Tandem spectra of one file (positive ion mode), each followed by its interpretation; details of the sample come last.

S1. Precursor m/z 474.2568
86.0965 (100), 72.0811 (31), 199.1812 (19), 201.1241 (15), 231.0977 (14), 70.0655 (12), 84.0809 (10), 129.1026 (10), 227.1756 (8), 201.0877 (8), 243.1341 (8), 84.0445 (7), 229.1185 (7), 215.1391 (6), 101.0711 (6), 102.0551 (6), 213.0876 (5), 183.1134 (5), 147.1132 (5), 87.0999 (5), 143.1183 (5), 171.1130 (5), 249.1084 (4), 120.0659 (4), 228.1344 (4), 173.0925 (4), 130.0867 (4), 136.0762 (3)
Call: Low-mass fragments fit 129.1026 C6H13N2O+, 102.0551 C4H8NO2+, 101.0711 C4H9N2O+, 86.0965 C5H12N+, 84.0809 C5H10N+, 84.0445 C4H6NO+, 72.0811 C4H10N+, 70.0655 C4H8N+. Commonly read as 86.0965 (leucine or isoleucine immonium), though other structures fit. Ranked ion formulas (unconfirmed): C20H36N5O8+ (score 0.08, explains 97%). RT 1.5 min.

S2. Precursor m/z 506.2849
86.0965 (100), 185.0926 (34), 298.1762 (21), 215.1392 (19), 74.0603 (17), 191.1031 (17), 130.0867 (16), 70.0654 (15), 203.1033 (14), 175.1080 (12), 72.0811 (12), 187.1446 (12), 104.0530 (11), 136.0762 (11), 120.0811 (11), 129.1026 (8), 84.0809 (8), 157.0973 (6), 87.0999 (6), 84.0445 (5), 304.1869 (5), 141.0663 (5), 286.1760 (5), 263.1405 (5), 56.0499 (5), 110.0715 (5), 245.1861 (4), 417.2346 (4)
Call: Tentative composition C21H40N5O9+. Confidence 0.65. RT 1.5 min.
Ranked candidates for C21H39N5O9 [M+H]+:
  11% CC(C)CC(NC(=O)C(NC(=O)C(N)C(C)O)C(C)O)C(=O)NC(C(=O)NC(C)C(=O)O)C(C)O (in silico)
  89% something else
Assigned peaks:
  56.0499 C3H6N+
  70.0654 C4H8N+
  72.0811 C4H10N+
  74.0603 C3H8NO+
  84.0445 C4H6NO+
  84.0809 C5H10N+
  86.0965 C5H12N+
  110.0715 C5H8N3+
  120.0811 C8H10N+
  129.1026 C6H13N2O+
  130.0867 C6H12NO2+
  136.0762 C8H10NO+
  141.0663 C6H9N2O2+
  157.0973 C7H13N2O2+
  175.1080 C7H15N2O3+
  185.0926 C8H13N2O3+
  187.1446 C9H19N2O2+
  191.1031 C7H15N2O4+
  203.1033 C8H15N2O4+
  215.1392 C10H19N2O3+
  245.1861 C12H25N2O3+
  263.1405 C14H19N2O3+
  286.1760 C13H24N3O4+
  298.1762 C14H24N3O4+
  304.1869 C13H26N3O5+

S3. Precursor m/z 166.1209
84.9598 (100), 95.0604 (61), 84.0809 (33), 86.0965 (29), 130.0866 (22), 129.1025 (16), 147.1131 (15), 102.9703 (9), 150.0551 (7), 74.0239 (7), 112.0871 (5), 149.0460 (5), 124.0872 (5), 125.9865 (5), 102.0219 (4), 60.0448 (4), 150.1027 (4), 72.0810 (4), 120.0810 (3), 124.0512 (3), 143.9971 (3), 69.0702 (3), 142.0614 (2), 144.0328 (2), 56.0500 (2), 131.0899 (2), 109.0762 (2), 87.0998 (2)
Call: Low-mass fragments fit 112.0871 C5H10N3+, 95.0604 C5H7N2+, 86.0965 C5H12N+, 84.0809 C5H10N+. Commonly read as 86.0965 (leucine or isoleucine immonium), 84.0809 (lysine or pipecolate immonium), though other structures fit. RT 0.3 min.

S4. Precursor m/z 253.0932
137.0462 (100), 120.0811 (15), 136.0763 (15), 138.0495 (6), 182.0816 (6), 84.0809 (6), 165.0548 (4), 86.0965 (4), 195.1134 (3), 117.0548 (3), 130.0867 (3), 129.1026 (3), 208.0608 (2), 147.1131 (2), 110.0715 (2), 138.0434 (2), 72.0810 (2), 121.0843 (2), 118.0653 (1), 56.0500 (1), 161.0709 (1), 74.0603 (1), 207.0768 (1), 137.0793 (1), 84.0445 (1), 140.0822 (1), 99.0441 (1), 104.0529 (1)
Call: [M+H]+ of C10H12N4O4, probably Deoxyinosine, O=c1[nH]cnc2c1ncn2C1CC(O)C(CO)O1. Likely class: Purine nucleosides. Confidence 0.75. RT 0.4 min.
Ranked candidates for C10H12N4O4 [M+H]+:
  75% Deoxyinosine, O=c1[nH]cnc2c1ncn2C1CC(O)C(CO)O1
  25% something else
Assigned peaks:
  84.0809 C5H10N+
  120.0811 C8H10N+
  136.0763 C8H10NO+
  137.0462 C5H5N4O+
  182.0816 C9H12NO3+ (CHN3O lost)

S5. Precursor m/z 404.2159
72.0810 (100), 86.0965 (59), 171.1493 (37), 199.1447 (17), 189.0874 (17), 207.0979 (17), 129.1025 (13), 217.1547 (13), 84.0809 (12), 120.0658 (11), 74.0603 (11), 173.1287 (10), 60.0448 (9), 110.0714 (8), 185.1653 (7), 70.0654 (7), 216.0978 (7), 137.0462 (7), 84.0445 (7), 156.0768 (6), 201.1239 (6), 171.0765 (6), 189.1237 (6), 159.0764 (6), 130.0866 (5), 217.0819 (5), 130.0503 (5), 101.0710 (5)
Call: Low-mass fragments fit 173.1287 C8H17N2O2+, 171.1493 C9H19N2O+, 171.0765 C7H11N2O3+, 159.0764 C6H11N2O3+, 156.0768 C6H10N3O2+, 137.0462 C5H5N4O+, 130.0866 C6H12NO2+, 130.0503 C5H8NO3+, 129.1025 C6H13N2O+, 120.0658 C4H10NO3+, 110.0714 C5H8N3+, 101.0710 C4H9N2O+, 86.0965 C5H12N+, 84.0809 C5H10N+, 84.0445 C4H6NO+, 74.0603 C3H8NO+, 72.0810 C4H10N+, 70.0654 C4H8N+, 60.0448 C2H6NO+. Commonly read as 86.0965 (leucine or isoleucine immonium), though other structures fit. Ranked ion formulas (unconfirmed): C19H31N3NaO5+ (score 0.13, explains 97%). RT 0.4 min.

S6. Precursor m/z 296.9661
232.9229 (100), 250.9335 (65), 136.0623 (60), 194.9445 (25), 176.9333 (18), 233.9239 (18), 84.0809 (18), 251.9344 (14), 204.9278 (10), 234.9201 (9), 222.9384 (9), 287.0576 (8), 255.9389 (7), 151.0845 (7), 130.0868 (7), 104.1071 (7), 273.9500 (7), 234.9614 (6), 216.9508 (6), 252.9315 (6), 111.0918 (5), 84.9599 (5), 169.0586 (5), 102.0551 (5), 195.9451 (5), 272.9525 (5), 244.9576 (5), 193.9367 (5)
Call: Reads as inorganic or metal-containing ion. Confidence 0.80. RT 0.2 min.

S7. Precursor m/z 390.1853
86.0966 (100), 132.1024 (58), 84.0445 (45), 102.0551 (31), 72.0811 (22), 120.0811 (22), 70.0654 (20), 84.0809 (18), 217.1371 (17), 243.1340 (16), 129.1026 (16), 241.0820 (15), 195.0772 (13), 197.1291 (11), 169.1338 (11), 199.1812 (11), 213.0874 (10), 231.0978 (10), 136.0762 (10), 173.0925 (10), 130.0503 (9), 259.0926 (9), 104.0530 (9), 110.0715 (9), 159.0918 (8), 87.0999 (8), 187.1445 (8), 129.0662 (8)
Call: Ranked ion formulas (unconfirmed): C20H28N3O3S+ (score 0.59, explains 84%). If right, neutral C20H27N3O3S, [M+H]+. Under C20H28N3O3S+: fragments: 217.1371 C10H21N2OS+, 199.1812 C11H23N2O+, 197.1291 C10H17N2O2+, 195.0772 C9H11N2O3+, 187.1445 C9H19N2O2+, 173.0925 C7H13N2O3+, 169.1338 C9H17N2O+, 159.0918 C10H11N2+, 136.0762 C8H10NO+, 132.1024 C6H14NO2+, 130.0503 C5H8NO3+, 129.1026 C6H13N2O+, 129.0662 C5H9N2O2+, 120.0811 C8H10N+, 110.0715 C5H8N3+, 104.0530 C4H10NS+, 102.0551 C4H8NO2+, 86.0966 C5H12N+, 84.0809 C5H10N+, 84.0445 C4H6NO+, 72.0811 C4H10N+, 70.0654 C4H8N+. RT 1.2 min.

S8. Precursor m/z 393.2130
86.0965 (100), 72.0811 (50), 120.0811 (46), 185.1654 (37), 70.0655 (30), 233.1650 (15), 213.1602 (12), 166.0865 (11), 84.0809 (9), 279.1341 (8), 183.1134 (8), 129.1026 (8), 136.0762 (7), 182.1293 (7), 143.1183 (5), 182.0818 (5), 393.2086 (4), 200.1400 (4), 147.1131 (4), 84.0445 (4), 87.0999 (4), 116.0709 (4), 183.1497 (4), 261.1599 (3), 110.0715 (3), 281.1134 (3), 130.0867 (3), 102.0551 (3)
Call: [M+H]+ of C19H28N4O5; a weak lead is Val-Gln-Phe, CC(C)C(N)C(=O)NC(CCC(N)=O)C(=O)NC(Cc1ccccc1)C(=O)O or something close to it. A better scan would help confirm this. Confidence 0.63. RT 2.0 min.
Ranked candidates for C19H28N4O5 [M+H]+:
  63% Val-Gln-Phe, CC(C)C(N)C(=O)NC(CCC(N)=O)C(=O)NC(Cc1ccccc1)C(=O)O
  37% something else
Assigned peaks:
  70.0655 C4H8N+
  72.0811 C4H10N+
  84.0809 C5H10N+
  86.0965 C5H12N+
  120.0811 C8H10N+
  129.1026 C6H13N2O+
  136.0762 C8H10NO+
  143.1183 C7H15N2O+
  147.1131 C6H15N2O2+
  166.0865 C9H12NO2+
  182.0818 C9H12NO3+
  182.1293 C9H16N3O+
  183.1134 C9H15N2O2+
  185.1654 C10H21N2O+
  200.1400 C9H18N3O2+
  213.1602 C11H21N2O2+
  233.1650 C14H21N2O+
  279.1341 C14H19N2O4+

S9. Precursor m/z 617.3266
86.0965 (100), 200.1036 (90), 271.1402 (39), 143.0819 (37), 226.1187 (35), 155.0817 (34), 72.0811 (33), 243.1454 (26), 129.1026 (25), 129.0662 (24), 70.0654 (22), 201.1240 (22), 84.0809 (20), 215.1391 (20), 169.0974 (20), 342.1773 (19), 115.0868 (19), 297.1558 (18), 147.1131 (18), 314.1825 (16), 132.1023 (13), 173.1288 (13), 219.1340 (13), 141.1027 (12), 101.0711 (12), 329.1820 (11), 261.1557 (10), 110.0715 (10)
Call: Low-mass fragments fit 173.1288 C8H17N2O2+, 169.0974 C8H13N2O2+, 155.0817 C7H11N2O2+, 147.1131 C6H15N2O2+, 143.0819 C6H11N2O2+, 141.1027 C7H13N2O+, 132.1023 C6H14NO2+, 129.1026 C6H13N2O+, 129.0662 C5H9N2O2+, 115.0868 C5H11N2O+, 110.0715 C5H8N3+, 101.0711 C4H9N2O+, 86.0965 C5H12N+, 84.0809 C5H10N+, 72.0811 C4H10N+, 70.0654 C4H8N+. Commonly read as 86.0965 (leucine or isoleucine immonium), 84.0809 (lysine or pipecolate immonium), 70.0654 (proline immonium), though other structures fit. RT 1.6 min.

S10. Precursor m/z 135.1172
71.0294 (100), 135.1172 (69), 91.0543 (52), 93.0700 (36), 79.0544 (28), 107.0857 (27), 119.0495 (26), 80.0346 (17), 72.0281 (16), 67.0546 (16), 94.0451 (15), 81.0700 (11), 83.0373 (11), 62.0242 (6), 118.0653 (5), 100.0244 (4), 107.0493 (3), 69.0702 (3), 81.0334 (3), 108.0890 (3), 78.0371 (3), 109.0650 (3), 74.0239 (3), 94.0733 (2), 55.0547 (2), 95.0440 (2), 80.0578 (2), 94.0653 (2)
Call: Ion formula C10H15+; adduct and structure open. RT 2.2 min.

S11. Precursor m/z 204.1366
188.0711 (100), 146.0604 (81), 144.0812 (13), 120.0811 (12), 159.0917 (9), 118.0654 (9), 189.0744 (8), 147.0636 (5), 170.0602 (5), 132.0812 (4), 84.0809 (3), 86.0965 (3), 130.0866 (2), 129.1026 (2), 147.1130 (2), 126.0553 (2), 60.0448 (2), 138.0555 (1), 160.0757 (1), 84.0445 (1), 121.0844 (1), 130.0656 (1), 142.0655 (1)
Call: Low-mass fragments fit 159.0917 C10H11N2+, 144.0812 C10H10N+, 120.0811 C8H10N+, 118.0654 C8H8N+. RT 1.0 min.

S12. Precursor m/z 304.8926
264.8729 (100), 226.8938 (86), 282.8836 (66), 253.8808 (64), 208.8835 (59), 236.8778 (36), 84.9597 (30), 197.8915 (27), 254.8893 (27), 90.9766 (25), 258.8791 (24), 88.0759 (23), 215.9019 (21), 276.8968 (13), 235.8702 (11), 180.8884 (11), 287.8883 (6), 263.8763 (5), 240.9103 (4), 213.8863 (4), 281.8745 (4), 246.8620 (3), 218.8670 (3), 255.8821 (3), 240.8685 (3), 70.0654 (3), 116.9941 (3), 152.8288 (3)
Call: Reads as inorganic or metal-containing ion. Confidence 0.80. RT 0.2 min.

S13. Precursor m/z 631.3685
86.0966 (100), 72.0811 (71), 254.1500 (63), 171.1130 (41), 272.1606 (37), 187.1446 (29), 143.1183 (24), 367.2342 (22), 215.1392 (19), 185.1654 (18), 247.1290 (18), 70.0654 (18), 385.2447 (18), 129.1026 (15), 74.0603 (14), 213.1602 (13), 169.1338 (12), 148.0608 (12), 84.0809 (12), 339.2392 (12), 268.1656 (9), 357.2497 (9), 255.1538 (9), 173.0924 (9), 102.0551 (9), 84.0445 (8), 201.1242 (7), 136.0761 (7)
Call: Tentative composition C28H51N6O10+. Confidence 0.69. RT 2.0 min.
Assigned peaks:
  70.0654 C4H8N+
  72.0811 C4H10N+
  74.0603 C3H8NO+
  84.0445 C4H6NO+
  84.0809 C5H10N+
  86.0966 C5H12N+
  102.0551 C4H8NO2+
  129.1026 C6H13N2O+
  136.0761 C8H10NO+
  143.1183 C7H15N2O+
  148.0608 C5H10NO4+
  169.1338 C9H17N2O+
  171.1130 C8H15N2O2+
  173.0924 C7H13N2O3+
  185.1654 C10H21N2O+
  187.1446 C9H19N2O2+
  201.1242 C9H17N2O3+
  213.1602 C11H21N2O2+
  215.1392 C10H19N2O3+
  247.1290 C10H19N2O5+
  254.1500 C12H20N3O3+
  268.1656 C13H22N3O3+
  272.1606 C12H22N3O4+
  357.2497 C17H33N4O4+

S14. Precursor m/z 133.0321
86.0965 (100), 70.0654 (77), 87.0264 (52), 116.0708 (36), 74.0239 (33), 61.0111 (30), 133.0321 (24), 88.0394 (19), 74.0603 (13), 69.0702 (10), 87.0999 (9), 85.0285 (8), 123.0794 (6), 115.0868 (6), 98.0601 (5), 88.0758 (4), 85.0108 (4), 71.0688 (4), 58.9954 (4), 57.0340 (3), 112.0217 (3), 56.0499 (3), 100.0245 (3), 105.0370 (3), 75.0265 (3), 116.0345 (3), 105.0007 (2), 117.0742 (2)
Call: Losses from the precursor: CH2O2 to 87.0264. Low-mass fragments fit 85.0285 C4H5O2+, 69.0702 C5H9+. RT 0.3 min.

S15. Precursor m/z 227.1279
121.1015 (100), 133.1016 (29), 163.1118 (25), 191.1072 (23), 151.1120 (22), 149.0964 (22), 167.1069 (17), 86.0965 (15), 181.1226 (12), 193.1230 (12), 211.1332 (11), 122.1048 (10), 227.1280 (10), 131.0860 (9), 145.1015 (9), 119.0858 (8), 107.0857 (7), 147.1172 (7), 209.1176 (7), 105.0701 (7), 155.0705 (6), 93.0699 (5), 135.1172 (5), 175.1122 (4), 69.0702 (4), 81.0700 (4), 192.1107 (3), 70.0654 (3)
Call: Losses from the precursor: 2 H2O to 191.1072, CH2O2 to 181.1226, C2H4O2 to 167.1069, CH2O2 + H2O to 163.1118. Low-mass fragments fit 163.1118 C11H15O+, 155.0705 C8H11O3+, 151.1120 C10H15O+, 149.0964 C10H13O+, 147.1172 C11H15+, 133.1016 C10H13+, 121.1015 C9H13+, 119.0858 C9H11+, 107.0857 C8H11+, 105.0701 C8H9+, 86.0965 C5H12N+. Commonly read as 86.0965 (leucine or isoleucine immonium), though other structures fit. RT 2.2 min.

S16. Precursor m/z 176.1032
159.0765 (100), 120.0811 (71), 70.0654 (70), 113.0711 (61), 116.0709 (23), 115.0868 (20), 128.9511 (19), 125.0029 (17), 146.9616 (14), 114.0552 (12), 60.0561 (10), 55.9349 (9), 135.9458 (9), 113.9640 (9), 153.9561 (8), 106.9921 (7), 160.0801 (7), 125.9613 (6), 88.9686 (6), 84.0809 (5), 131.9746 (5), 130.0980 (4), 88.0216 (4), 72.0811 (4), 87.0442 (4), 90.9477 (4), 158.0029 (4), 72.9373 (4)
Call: Tentatively Citrulline, NC(=O)NCCCC(N)C(=O)O (C6H13N3O3, [M+H]+). Likely class: Carboxylic acids and derivatives. Confidence 0.67. RT 1.0 min.
Ranked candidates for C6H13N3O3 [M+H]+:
  67% Citrulline, NC(=O)NCCCC(N)C(=O)O
  33% something else
Assigned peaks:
  70.0654 C4H8N+
  72.0811 C4H10N+
  84.0809 C5H10N+ (CH4N2O3 lost)
  87.0442 C4H7O2+ (C2H7N3O lost)
  113.0711 C5H9N2O+ (CH5NO2 lost)
  114.0552 C5H8NO2+ (CH6N2O lost)
  115.0868 C5H11N2O+ (CH3NO2 lost)
  116.0709 C5H10NO2+ (CH4N2O lost)
  130.0980 C5H12N3O+ (CH2O2 lost)
  159.0765 C6H11N2O3+ (NH3 lost)

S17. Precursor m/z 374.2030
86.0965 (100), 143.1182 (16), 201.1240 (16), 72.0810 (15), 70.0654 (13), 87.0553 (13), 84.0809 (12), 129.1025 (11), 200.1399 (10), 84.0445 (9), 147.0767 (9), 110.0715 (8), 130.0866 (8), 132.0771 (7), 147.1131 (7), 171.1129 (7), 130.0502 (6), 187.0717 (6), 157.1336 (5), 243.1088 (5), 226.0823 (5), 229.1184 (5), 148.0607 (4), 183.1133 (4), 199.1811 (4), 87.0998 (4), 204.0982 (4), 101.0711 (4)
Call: Ion C15H28N5O6+, likely [M+H]+ of C15H27N5O6; structure open. A better scan would help confirm this. Confidence 0.89. RT 0.6 min.
Assigned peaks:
  70.0654 C4H8N+
  72.0810 C4H10N+
  84.0445 C4H6NO+
  84.0809 C5H10N+
  86.0965 C5H12N+
  87.0553 C3H7N2O+
  110.0715 C5H8N3+
  129.1025 C6H13N2O+
  130.0502 C5H8NO3+
  130.0866 C6H12NO2+
  132.0771 C4H10N3O2+
  143.1182 C7H15N2O+
  147.0767 C5H11N2O3+
  147.1131 C6H15N2O2+
  148.0607 C5H10NO4+
  157.1336 C8H17N2O+
  171.1129 C8H15N2O2+
  183.1133 C9H15N2O2+
  187.0717 C7H11N2O4+
  199.1811 C11H23N2O+
  200.1399 C9H18N3O2+
  201.1240 C9H17N2O3+
  226.0823 C9H12N3O4+
  229.1184 C10H17N2O4+
  243.1088 C9H15N4O4+

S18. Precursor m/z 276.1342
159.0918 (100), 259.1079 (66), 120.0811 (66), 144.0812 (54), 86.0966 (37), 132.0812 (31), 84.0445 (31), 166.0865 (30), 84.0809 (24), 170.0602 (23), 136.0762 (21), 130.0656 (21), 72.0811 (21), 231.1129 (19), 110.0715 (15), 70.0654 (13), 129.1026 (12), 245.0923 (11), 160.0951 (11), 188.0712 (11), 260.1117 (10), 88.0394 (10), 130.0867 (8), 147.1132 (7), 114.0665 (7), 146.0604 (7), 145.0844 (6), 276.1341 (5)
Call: [M+H]+ of C14H17N3O3; a weak lead is tryptophylalanine, CC(NC(=O)C(N)Cc1c[nH]c2ccccc12)C(=O)O or something close to it. Likely class: Carboxylic acids and derivatives. Confidence 0.64. RT 1.2 min.
Ranked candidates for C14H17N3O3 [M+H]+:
  64% tryptophylalanine, CC(NC(=O)C(N)Cc1c[nH]c2ccccc12)C(=O)O
  4% Alanyl-tryptophan, CC(N)C(=O)NC(Cc1c[nH]c2ccccc12)C(=O)O
  32% something else
Assigned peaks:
  70.0654 C4H8N+
  72.0811 C4H10N+
  84.0445 C4H6NO+
  84.0809 C5H10N+
  86.0966 C5H12N+
  88.0394 C3H6NO2+
  110.0715 C5H8N3+
  114.0665 C4H8N3O+
  120.0811 C8H10N+
  129.1026 C6H13N2O+
  130.0656 C9H8N+
  130.0867 C6H12NO2+
  132.0812 C9H10N+
  136.0762 C8H10NO+
  144.0812 C10H10N+
  146.0604 C9H8NO+
  159.0918 C10H11N2+
  166.0865 C9H12NO2+
  170.0602 C11H8NO+
  188.0712 C11H10NO2+ (C3H8N2O lost)
  231.1129 C13H15N2O2+ (CH3NO lost)
  245.0923 C13H13N2O3+ (CH5N lost)
  259.1079 C14H15N2O3+ (NH3 lost)
  276.1341 C14H18N3O3+ precursor

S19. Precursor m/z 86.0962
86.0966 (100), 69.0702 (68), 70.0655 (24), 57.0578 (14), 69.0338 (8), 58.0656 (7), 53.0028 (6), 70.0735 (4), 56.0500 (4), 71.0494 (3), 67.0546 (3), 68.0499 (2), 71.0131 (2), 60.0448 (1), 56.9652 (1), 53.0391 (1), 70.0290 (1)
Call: Ion C5H12N+, likely [M+H]+ of C5H11N; structure open. Confidence 0.85. RT 1.8 min.
Ranked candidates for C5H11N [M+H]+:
  33% Piperidine, C1CCNCC1
  9% pentan-2-imine, CCCC(C)=N
  58% something else
Assigned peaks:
  56.0500 C3H6N+ (C2H6 lost)
  58.0656 C3H8N+ (C2H4 lost)
  69.0702 C5H9+ (NH3 lost)
  70.0655 C4H8N+ (CH4 lost)
  86.0966 C5H12N+ precursor

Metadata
Species: Mus musculus
Instrument: Q Exactive
Run details: material: feces
Study: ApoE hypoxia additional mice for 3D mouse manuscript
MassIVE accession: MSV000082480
